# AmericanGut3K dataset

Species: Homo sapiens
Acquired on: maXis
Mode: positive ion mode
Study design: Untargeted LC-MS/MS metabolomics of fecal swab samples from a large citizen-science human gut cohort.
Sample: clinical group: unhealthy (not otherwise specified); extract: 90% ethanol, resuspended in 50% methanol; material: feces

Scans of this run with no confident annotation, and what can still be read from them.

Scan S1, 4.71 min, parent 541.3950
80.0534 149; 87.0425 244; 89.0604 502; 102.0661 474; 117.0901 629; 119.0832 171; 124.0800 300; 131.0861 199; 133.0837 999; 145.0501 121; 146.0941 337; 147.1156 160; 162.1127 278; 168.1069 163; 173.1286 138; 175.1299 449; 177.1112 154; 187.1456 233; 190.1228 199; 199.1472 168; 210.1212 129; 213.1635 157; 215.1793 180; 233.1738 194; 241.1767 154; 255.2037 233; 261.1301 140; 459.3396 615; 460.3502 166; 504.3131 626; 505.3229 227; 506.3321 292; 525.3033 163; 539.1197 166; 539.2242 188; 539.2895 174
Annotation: Ion formula C27H57O10+; adduct and structure open. This scan alone may not settle the call. Some main peaks are unassigned, so the spectrum may be mixed.

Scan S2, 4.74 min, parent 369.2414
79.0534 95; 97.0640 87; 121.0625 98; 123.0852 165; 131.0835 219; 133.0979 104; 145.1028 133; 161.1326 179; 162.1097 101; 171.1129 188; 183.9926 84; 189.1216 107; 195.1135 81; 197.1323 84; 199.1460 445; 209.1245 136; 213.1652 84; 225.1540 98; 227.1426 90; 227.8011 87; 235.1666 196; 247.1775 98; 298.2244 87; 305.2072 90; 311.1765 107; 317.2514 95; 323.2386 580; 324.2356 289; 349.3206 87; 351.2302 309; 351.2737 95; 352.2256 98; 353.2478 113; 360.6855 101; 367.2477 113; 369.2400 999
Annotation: Best ion formula, uncertain: C24H33O3+.

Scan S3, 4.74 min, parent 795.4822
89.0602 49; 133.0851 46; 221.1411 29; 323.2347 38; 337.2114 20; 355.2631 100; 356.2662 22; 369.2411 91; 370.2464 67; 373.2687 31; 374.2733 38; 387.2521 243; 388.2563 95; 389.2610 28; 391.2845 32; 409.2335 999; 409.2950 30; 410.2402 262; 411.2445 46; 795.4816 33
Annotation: Best ion formula, uncertain: C48H68NaO8+. (p = 0.77).
Assigned peaks: 795.4816 precursor | 387.2521 C24H35O4+ | 369.2411 C24H33O3+ | 355.2631 C24H35O2+

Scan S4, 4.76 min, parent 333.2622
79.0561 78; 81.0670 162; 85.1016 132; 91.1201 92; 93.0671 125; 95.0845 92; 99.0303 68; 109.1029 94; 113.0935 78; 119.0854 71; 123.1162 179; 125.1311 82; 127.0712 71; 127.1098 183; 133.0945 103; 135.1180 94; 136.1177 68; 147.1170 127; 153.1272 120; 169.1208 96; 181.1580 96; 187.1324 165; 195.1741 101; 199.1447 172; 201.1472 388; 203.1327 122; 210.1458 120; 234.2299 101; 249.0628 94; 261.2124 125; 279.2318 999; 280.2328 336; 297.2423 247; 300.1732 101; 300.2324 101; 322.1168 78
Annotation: Best ion formula, uncertain: C18H37O5+. (p = 0.64).
Ranked candidates for C18H36O5 [M+H]+: 5% 9,10,13-trihydroxystearic acid, CCCCCC(O)CCC(O)C(O)CCCCCCCC(=O)O | 4% 9,10,12-trihydroxyoctadecanoic acid, CCCCCCC(O)CC(O)C(O)CCCCCCCC(=O)O | 3% Isophloionolic acid, O=C(O)CCCCCCCC(O)C(O)CCCCCCCCO | 3% 10,13,16-trihydroxyoctadecanoic acid, CCC(O)CCC(O)CCC(O)CCCCCCCCC(=O)O | 85% other
Assigned peaks: 297.2423 C18H33O3+ (loss of 2 H2O) | 279.2318 C18H31O2+ (loss of 3 H2O) | 201.1472 C11H21O3+ | 187.1324 C10H19O3+ | 181.1580 C12H21O+ | 169.1208 C10H17O2+ | 153.1272 C10H17O+ | 147.1170 C11H15+ | 127.1098 C8H15O+ | 125.1311 C9H17+ | 123.1162 C9H15+ | 119.0854 C9H11+ | 95.0845 C7H11+ | 85.1016 C6H13+

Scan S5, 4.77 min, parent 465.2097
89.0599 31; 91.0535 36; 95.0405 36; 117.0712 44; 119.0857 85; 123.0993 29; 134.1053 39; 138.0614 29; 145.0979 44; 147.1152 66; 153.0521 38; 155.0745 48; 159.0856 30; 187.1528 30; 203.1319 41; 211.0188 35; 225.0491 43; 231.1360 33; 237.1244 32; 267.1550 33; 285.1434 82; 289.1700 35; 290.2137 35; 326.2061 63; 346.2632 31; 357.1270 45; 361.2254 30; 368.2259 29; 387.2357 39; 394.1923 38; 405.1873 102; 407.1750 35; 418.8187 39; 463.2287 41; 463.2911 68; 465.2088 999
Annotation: Best ion formula, uncertain: C22H34NaO9+. This scan alone may not settle the call.

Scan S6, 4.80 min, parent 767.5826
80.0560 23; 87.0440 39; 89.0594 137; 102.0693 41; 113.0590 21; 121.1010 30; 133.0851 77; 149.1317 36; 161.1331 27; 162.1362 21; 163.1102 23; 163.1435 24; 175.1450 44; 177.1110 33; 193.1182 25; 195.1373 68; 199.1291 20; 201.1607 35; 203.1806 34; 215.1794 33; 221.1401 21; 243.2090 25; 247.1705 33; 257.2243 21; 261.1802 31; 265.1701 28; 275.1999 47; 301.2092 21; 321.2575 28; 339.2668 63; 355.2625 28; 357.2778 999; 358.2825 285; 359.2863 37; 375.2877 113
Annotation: [M+H]+ of C48H78O7; a weak lead is CC(CCC(=O)OC1CCC2(C)C(CCC3C2CC(O)C2(C)C(C(C)CCC(=O)O)CCC32)C1)C1CCC2C3CCC4CC(O)CCC4(C)C3CC(O)C12C or something close to it. (p = 0.52).
Ranked candidates for C48H78O7 [M+H]+: 12% CC(CCC(=O)OC1CCC2(C)C(C1)CC(O)C1C2CCC2(C)C(C(C)CCC(=O)O)CCC12)C1CCC2C3C(O)CC4CC(O)CCC4(C)C3CCC12C | 8% CC(CCC(=O)OC1CCC2(C)C(CCC3C2CC(O)C2(C)C(C(C)CCC(=O)O)CCC32)C1)C1CCC2C3CCC4CC(O)CCC4(C)C3CC(O)C12C | 3% CC(CCC(=O)O)C1CCC2C3C(O)CC4CC(OC(=O)CCC(C)C5CCC6C7CCC8CC(O)CCC8(C)C7CC(O)C56C)CCC4(C)C3CCC12C | 3% CC(CCC(=O)OC1CCC2(C)C(C1)CC(O)C1C2CCC2(C)C(C(C)CCC(=O)O)CCC12)C1CCC2C3CC(O)C4CC(O)CCC4(C)C3CCC12C | 3% CC(CCC(=O)OC1CC2CC(O)CCC2(C)C2CCC3(C)C(C(C)CCC(=O)O)CCC3C12)C1CCC2C3C(O)CC4CC(O)CCC4(C)C3CCC12C | 71% other
Assigned peaks: 375.2877 C24H39O3+ | 357.2778 C24H37O2+ | 339.2668 C24H35O+ | 275.1999 C18H27O2+ | 195.1373 C12H19O2+

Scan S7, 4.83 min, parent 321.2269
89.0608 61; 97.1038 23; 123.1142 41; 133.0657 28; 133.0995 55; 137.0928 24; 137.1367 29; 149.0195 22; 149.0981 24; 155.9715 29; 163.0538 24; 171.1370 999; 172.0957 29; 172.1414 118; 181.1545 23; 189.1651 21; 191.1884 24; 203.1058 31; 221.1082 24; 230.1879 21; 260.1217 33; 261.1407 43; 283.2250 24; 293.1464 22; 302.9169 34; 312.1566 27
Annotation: [M+H]+ of C16H32O6, probably 2-[2-[2-(2-hydroxyethoxy)ethoxy]ethoxy]ethyl octanoate, CCCCCCCC(=O)OCCOCCOCCOCCO. This scan alone may not settle the call. (p = 0.74).
Ranked candidates for C16H32O6 [M+H]+: 74% 2-[2-[2-(2-hydroxyethoxy)ethoxy]ethoxy]ethyl octanoate, CCCCCCCC(=O)OCCOCCOCCOCCO | 26% other
Assigned peaks: 171.1370 C10H19O2+ | 133.0995 C10H13+

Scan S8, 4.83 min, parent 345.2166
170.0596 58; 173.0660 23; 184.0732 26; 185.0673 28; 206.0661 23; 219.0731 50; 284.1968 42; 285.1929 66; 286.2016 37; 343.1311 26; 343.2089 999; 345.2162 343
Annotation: Best ion formula, uncertain: C20H29N2O3+. This scan alone may not settle the call. Some main peaks are unassigned, so the spectrum may be mixed.

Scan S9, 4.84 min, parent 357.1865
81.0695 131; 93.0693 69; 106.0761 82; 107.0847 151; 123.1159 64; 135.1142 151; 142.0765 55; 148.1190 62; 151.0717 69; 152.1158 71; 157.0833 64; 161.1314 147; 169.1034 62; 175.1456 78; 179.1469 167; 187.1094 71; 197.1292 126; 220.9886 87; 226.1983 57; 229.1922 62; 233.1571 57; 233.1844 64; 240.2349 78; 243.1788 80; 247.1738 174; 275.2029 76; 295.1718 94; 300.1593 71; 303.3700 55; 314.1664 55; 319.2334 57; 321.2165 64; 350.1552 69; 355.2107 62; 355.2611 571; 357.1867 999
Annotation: Best ion formula, uncertain: C16H30NaO7+. Possibly formed in the source.

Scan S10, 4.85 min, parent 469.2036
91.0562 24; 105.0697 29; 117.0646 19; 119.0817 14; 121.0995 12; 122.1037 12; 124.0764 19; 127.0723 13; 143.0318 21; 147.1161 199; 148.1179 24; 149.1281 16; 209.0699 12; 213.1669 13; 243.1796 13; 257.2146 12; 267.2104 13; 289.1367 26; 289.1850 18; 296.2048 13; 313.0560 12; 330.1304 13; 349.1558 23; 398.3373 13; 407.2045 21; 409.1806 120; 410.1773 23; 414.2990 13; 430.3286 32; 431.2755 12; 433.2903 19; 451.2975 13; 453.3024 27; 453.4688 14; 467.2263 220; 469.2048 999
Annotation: Best ion formula, uncertain: C21H34NaO10+. This scan alone may not settle the call.

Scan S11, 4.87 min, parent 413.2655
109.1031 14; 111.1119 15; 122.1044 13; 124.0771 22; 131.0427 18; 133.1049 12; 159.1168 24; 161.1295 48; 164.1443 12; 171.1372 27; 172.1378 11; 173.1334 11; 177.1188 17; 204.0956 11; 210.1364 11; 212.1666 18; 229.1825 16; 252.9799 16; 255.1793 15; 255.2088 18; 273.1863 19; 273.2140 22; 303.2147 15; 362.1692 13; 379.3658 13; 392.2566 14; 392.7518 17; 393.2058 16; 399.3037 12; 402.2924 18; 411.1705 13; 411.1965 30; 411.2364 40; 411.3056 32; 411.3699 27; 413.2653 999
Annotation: Best ion formula, uncertain: C24H38NaO4+. This scan alone may not settle the call.

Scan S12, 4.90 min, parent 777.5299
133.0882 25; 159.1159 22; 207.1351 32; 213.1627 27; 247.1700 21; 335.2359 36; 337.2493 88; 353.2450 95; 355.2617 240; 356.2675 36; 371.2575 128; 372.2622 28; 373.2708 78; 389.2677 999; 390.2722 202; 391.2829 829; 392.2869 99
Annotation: Best ion formula, uncertain: C48H73O8+. This ion alone may not settle the call. (p = 0.72).
Assigned peaks: 391.2829 C24H39O4+ | 389.2677 C24H37O4+ | 373.2708 C24H37O3+ | 371.2575 C24H35O3+ | 355.2617 C24H35O2+ | 353.2450 C24H33O2+ | 337.2493 C24H33O+

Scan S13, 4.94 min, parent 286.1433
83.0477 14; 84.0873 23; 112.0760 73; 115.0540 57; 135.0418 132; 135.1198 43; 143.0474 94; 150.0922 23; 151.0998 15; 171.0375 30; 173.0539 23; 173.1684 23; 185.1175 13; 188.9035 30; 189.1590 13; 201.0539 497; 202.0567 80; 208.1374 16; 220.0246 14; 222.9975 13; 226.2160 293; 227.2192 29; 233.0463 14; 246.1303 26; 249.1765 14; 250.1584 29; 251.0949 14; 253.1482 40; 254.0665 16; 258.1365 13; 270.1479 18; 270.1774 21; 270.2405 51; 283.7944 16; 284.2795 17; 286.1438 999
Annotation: Tentatively Piperine, O=C(C=CC=Cc1ccc2c(c1)OCO2)N1CCCCC1 (C17H19NO3, [M+H]+). Likely class: Benzodioxoles. (p = 0.56).
Ranked candidates for C17H19NO3 [M+H]+: 56% Piperine, O=C(C=CC=Cc1ccc2c(c1)OCO2)N1CCCCC1 | 4% CC1CCCN1C(=O)C=CC=Cc1ccc2c(c1)OCO2 | 40% other
Assigned peaks: 286.1438 precursor | 201.0539 C12H9O3+ (loss of C5H11N) | 143.0474 C10H7O+ | 115.0540 C9H7+ | 112.0760 C6H10NO+

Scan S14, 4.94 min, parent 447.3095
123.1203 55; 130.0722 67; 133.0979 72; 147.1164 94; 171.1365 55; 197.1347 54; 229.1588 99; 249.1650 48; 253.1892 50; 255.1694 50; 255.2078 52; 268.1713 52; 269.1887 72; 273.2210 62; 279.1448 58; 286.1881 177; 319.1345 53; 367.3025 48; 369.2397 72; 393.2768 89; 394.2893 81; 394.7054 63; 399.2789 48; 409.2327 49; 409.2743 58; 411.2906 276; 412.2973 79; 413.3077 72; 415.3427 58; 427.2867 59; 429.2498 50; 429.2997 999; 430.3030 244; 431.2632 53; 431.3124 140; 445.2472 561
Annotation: Ion formula C27H43O5+; adduct and structure open.

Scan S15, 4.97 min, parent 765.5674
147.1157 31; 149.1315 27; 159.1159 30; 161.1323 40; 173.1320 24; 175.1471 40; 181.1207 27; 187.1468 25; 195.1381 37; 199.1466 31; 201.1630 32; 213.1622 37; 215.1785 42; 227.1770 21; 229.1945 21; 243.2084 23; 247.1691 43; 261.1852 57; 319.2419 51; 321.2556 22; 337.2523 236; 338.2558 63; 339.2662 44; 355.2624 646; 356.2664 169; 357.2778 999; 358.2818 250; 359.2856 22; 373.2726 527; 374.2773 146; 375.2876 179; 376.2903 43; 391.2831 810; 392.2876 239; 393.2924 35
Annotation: Best ion formula, uncertain: C48H77O7+. (p = 0.76).
Assigned peaks: 391.2831 C24H39O4+ | 375.2876 C24H39O3+ | 373.2726 C24H37O3+ | 357.2778 C24H37O2+ | 355.2624 C24H35O2+ | 339.2662 C24H35O+ | 337.2523 C24H33O+ | 319.2419 C24H31+ | 261.1852 C17H25O2+ | 247.1691 C16H23O2+ | 215.1785 C16H23+ | 175.1471 C13H19+
